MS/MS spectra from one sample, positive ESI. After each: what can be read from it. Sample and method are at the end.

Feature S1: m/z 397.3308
67.0548:21[C5H7+] 69.0705:35[C5H9+] 81.0704:35[C6H9+] 83.0860:36[C6H11+] 95.0859:47[C7H11+] 97.1016:32[C7H13+] 107.0858:21[C8H11+] 109.1015:28[C8H13+] 111.1170:18[C8H15+] 121.1012:35[C9H13+] 135.1167:26[C10H15+] 305.2834:25 333.2784:100 347.2942:28
Assignment: C24H45O4+; most likely C24H44O4 as [M+H]+. No structure assigned. It comes off at 11.3 min.
Possible structures for C24H44O4 [M+H]+ (probability): dimethyl (E)-docos-11-enedioate, COC(=O)CCCCCCCCCC=CCCCCCCCCCC(=O)OC 0.44; not listed 0.56

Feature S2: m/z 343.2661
55.0550:26[C4H7+] 61.0114:31[C2H5S+] 69.0705:75[C5H9+] 81.0704:61[C6H9+] 83.0861:56[C6H11+] 95.0860:63[C7H11+] 97.1016:44[C7H13+] 109.1015:39[C8H13+] 133.1012:28[C10H13+] 173.1359:26[C10H21S+] 245.2262:51[C18H29+ loss of C2H10O2S] 263.2367:52[C18H31O+ loss of C2H8OS] 311.2399:36 343.2659:100[C20H39O2S+ (precursor)]
Assignment: Ion formula probably C20H39O2S+. It comes off at 11.6 min.

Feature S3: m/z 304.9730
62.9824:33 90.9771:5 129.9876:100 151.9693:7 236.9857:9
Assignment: Likely inorganic or metal-containing ion. It comes off at 11.4 min.

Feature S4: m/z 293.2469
67.0549:60[C5H7+] 69.0705:17[C5H9+] 81.0704:100[C6H9+] 83.0860:13[C6H11+] 95.0859:97[C7H11+] 107.0858:13[C8H11+] 109.1014:67[C8H13+] 121.1013:17[C9H13+] 123.1169:50[C9H15+] 135.1167:13[C10H15+] 137.1324:19[C10H17+] 243.2103:18[C18H27+ loss of CH6O2] 261.2211:16[C18H29O+ loss of CH4O] 293.2471:78[C19H33O2+ (precursor)]
Assignment: Tentatively the lipid FA 18:3 methyl ester (C19H32O2, [M+H]+). It comes off at 11.2 min.

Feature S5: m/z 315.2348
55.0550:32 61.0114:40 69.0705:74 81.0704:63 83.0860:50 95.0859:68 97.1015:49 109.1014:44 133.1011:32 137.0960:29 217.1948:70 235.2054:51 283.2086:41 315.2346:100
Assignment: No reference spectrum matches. No formula scored well. Losses from the precursor: CH4O to 283.2086. Fragments with one fitting formula: 109.1014 C8H13+, 97.1015 C7H13+, 95.0859 C7H11+, 83.0860 C6H11+, 81.0704 C6H9+, 69.0705 C5H9+. It comes off at 11.1 min.

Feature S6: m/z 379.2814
57.0706:12[C4H9+] 67.0548:6[C5H7+] 69.0705:17[C5H9+] 81.0704:10[C6H9+] 83.0861:17[C6H11+] 89.0601:8 95.0859:13[C7H11+] 97.1016:12[C7H13+] 109.1015:11[C8H13+] 121.1013:6[C9H13+] 123.1168:11[C9H15+] 151.0964:6[C6H15O4+] 347.2939:21 379.2816:100[C21H40NaO4+ (precursor)]
Assignment: C21H40NaO4+; most likely C21H40O4 as [M+Na]+. No structure assigned. It comes off at 11.4 min.

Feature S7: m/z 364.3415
57.0706:44[C4H9+] 69.0705:5[C5H9+] 71.0861:31[C5H11+] 85.1017:18[C6H13+] 89.0601:100 107.0705:6[C4H11O3+] 133.0858:24 149.0233:11 150.0264:4 151.0964:65[C6H15O4+] 347.3151:20
Assignment: [M+NH4]+ of C20H42O4; a weak lead is 2-[2-(2-tetradecoxyethoxy)ethoxy]ethanol, CCCCCCCCCCCCCCOCCOCCOCCO or something close to it. Likely class: Organooxygen compounds. It comes off at 11.2 min.
Possible structures for C20H42O4 [M+NH4]+ (probability): 2-[2-(2-tetradecoxyethoxy)ethoxy]ethanol, CCCCCCCCCCCCCCOCCOCCOCCO 0.69; not listed 0.31

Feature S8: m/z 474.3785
69.0704:43[C5H9+] 81.0705:44[C6H9+] 83.0860:43[C6H11+] 95.0859:55[C7H11+] 121.1012:52[C9H13+] 135.1168:66[C10H15+] 139.1116:44[C9H15O+] 149.1324:57[C11H17+] 153.1273:40[C10H17O+] 217.1432:48[C11H21O4+] 231.1590:71[C12H23O4+] 245.1745:100[C13H25O4+] 259.1901:66[C14H27O4+] 333.2784:48
Assignment: C26H52NO6+; most likely C26H48O6 as [M+NH4]+. No structure assigned. It comes off at 11.3 min.

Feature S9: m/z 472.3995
81.0704:61[C6H9+] 83.0860:44[C6H11+] 95.0860:85[C7H11+] 97.1016:29[C7H13+] 109.1015:53[C8H13+] 121.1014:29[C9H13+] 123.1169:31[C9H15+] 135.1168:28[C10H15+] 137.1323:36[C10H17+] 373.3098:56 377.3408:25 391.3204:100 405.3364:25[C26H45O3+ loss of CH9NO2] 423.3459:47
Assignment: C27H54NO5+; most likely C27H50O5 as [M+NH4]+. No structure assigned. It comes off at 11.4 min.

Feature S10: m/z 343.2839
67.0549:43[C5H7+] 69.0705:22[C5H9+] 81.0704:93[C6H9+] 83.0860:19[C6H11+] 95.0859:100[C7H11+] 109.1014:66[C8H13+] 121.1013:26[C9H13+] 123.1169:46[C9H15+] 135.1168:19[C10H15+] 137.1323:32[C10H17+] 243.2105:30[C18H27+] 261.2211:31[C18H29O+ loss of C2H10O3] 279.2315:52 293.2470:69
Assignment: C20H39O4+; most likely C20H38O4 as [M+H]+. No structure assigned. It comes off at 11.1 min.

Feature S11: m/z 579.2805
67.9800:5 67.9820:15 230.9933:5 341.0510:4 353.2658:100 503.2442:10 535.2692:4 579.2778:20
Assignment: The ion is C25H48NaO11S+. It comes off at 11.7 min.

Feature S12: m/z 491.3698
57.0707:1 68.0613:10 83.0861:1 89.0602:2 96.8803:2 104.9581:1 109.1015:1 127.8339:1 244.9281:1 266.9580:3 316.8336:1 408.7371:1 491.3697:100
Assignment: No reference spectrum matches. No formula scored well. Fragments with one fitting formula: 109.1015 C8H13+, 89.0602 C4H9O2+, 83.0861 C6H11+. It comes off at 11.7 min.

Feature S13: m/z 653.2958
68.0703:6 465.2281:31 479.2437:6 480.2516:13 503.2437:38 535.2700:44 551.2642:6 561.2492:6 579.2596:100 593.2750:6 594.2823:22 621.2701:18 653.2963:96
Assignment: C37H41N4O7+; most likely C37H40N4O7 as [M+H]+. No structure assigned. It comes off at 11.5 min.

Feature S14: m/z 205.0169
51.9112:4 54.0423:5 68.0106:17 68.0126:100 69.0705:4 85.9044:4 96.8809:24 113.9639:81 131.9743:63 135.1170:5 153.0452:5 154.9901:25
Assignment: Likely inorganic or metal-containing ion. This scan alone may not settle the call. It comes off at 11.7 min.

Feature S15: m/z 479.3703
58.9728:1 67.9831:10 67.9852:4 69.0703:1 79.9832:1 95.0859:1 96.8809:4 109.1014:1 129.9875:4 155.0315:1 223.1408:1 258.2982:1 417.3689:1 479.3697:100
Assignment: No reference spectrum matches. No formula scored well. Fragments with one fitting formula: 109.1014 C8H13+, 95.0859 C7H11+, 69.0703 C5H9+. It comes off at 11.7 min.

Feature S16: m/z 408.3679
57.0706:20[C4H9+] 71.0862:21[C5H11+] 85.1016:15[C6H13+] 89.0602:100 97.1016:4[C7H13+] 107.0705:10[C4H11O3+] 133.0859:46 151.0963:7[C6H15O4+] 177.1117:10 195.1226:50[C8H19O5+] 391.3412:47
Assignment: [M+NH4]+ of C22H46O5; a weak lead is 2-[2-[2-(2-tetradecoxyethoxy)ethoxy]ethoxy]ethanol, CCCCCCCCCCCCCCOCCOCCOCCOCCO or something close to it. It comes off at 11.1 min.
Possible structures for C22H46O5 [M+NH4]+ (probability): 2-[2-[2-(2-tetradecoxyethoxy)ethoxy]ethoxy]ethanol, CCCCCCCCCCCCCCOCCOCCOCCOCCO 0.69; not listed 0.31

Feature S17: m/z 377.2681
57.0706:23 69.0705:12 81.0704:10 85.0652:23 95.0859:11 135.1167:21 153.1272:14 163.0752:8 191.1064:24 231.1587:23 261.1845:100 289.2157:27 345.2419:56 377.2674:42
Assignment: C23H37O4+; most likely C23H36O4 as [M+H]+. No structure assigned. It comes off at 11.2 min.

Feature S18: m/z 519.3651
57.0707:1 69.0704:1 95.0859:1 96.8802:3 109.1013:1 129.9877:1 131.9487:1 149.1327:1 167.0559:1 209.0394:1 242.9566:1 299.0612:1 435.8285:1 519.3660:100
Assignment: Ion formula probably C29H52NaO6+. This ion alone may not settle the call. It comes off at 11.3 min.

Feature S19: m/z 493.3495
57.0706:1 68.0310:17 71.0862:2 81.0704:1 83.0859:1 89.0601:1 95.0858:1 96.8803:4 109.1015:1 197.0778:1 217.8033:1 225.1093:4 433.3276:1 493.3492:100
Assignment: Ion formula probably C27H50NaO6+. This ion alone may not settle the call. It comes off at 11.6 min.

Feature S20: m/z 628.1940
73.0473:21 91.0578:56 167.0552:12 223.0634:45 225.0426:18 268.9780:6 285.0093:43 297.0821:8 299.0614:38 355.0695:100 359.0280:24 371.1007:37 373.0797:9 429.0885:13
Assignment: Likely siloxane background ion. It comes off at 11.3 min.

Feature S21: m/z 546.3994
69.0705:100[C5H9+] 81.0704:52[C6H9+] 83.0860:45[C6H11+] 93.0704:37[C7H9+] 95.0859:38[C7H11+] 96.8808:38 109.0650:48[C7H9O+] 109.1015:92[C8H13+] 119.0856:41[C9H11+] 121.1013:49[C9H13+] 135.1169:35[C10H15+] 151.0754:38[C9H11O2+] 159.0651:55[C7H11O4+] 381.2991:100
Assignment: Ion formula probably C29H56NO8+. It comes off at 11.1 min.

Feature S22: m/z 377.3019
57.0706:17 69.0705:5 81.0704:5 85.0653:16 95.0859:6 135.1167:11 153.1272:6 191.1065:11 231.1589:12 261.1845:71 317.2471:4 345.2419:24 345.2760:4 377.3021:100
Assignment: The ion is C22H42NaO3+. This ion alone may not settle the call. It comes off at 11.1 min.

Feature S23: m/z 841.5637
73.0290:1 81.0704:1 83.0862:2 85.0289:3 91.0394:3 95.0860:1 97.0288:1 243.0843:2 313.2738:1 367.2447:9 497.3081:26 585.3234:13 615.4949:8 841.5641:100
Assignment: C44H82NaO13+; most likely C44H82O13 as [M+Na]+. No structure assigned. It comes off at 11.5 min.

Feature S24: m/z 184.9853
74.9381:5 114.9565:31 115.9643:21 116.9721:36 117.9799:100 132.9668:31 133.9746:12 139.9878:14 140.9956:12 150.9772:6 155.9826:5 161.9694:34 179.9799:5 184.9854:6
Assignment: Likely inorganic or metal-containing ion. It comes off at 11.2 min.

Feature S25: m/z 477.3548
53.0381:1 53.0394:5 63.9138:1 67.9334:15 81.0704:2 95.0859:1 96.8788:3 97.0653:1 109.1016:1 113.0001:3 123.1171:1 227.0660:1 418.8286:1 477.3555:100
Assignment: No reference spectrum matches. No formula scored well. Fragments with one fitting formula: 109.1016 C8H13+, 95.0859 C7H11+, 81.0704 C6H9+. It comes off at 11.7 min.

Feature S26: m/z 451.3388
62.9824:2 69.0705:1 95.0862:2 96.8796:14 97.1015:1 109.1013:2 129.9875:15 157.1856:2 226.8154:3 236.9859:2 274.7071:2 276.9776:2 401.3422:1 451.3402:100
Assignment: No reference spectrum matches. No formula scored well. Fragments with one fitting formula: 109.1013 C8H13+, 97.1015 C7H13+, 95.0862 C7H11+, 69.0705 C5H9+. It comes off at 11.6 min.

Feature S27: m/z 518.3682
67.0549:9[C5H7+] 71.0862:10[C5H11+] 81.0703:14[C6H9+] 83.0859:9[C6H11+] 95.0859:11[C7H11+] 96.8787:37 96.8822:11 109.1014:36[C8H13+] 159.0650:100[C7H11O4+] 172.1329:24[C9H18NO2+] 227.0340:13 227.1278:9[C12H19O4+] 313.2732:11 381.3003:55[C23H41O4+]
Assignment: Ion formula probably C27H52NO8+. It comes off at 11.2 min.

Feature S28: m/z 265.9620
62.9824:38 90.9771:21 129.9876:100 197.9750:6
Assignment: Likely inorganic or metal-containing ion. It comes off at 11.4 min.

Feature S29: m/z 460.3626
121.1013:29[C9H13+] 135.1168:33[C10H15+] 149.1324:28[C11H17+] 231.1589:51[C12H23O4+] 245.1746:48[C13H25O4+] 259.1903:43[C14H27O4+] 319.2626:45 329.2469:31 347.2580:33[C22H35O3+] 348.1436:33 351.2888:30 379.2842:28[C23H39O4+ loss of C2H11NO2] 404.2064:100 429.3211:44[C24H45O6+ loss of CH5N]
Assignment: C25H50NO6+; most likely C25H46O6 as [M+NH4]+. No structure assigned. It comes off at 11.1 min.

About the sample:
Source given for the study: environmental samples
Acquired on: QExactive+
Study design: Interlaboratory ring trial of non-targeted LC-MS/MS of dissolved organic matter (DOM). Seawater DOM extract was mixed with different amounts of Synechococcus algal extract and spiked with standards, and this data set comes from one laboratory. The design supports comparing sample types with differing algal extract proportions.
Preparation in this study: Dried extracts redissolved in 50% aqueous methanol; C18 UHPLC, water/acetonitrile with 0.1% formic acid, 0.4 mL/min gradient; Q Exactive+ positive mode data-dependent MS/MS.
Sample: treatment: DOM plus low algal extract (5 ug); material: seawater DOM extract (SPE PPL) mixed with algal extract
Data set: DOM LCMS Interlab Ring Trial - Lab 9
